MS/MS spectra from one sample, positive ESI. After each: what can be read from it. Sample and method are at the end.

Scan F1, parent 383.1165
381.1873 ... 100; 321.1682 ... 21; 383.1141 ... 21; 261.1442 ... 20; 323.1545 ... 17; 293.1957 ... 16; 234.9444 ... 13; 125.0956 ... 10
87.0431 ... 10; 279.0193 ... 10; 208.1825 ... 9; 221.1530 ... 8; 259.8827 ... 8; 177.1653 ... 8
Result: Low-mass fragments fit 87.0431 C4H7O2+. tR 4.7 min.

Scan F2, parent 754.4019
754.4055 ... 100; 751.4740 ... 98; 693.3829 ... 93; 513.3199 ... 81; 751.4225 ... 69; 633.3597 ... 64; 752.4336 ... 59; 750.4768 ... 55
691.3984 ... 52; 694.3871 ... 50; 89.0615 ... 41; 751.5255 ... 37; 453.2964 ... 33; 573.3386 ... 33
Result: Unknown. tR 6.7 min.

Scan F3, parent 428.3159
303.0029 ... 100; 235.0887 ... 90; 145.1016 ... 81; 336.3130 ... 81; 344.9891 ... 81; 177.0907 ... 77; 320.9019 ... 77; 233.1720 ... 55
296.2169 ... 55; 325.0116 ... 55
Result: Tentative composition C27H42NO3+. tR 9.9 min.

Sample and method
Sample origin: Homo sapiens
Acquired on: maXis
Preparation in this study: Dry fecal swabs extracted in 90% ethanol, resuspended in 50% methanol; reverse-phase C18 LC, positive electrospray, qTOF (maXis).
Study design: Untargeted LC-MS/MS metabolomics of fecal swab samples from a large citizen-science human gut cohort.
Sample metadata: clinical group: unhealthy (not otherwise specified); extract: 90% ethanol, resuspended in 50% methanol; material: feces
Project: AmericanGut3K dataset
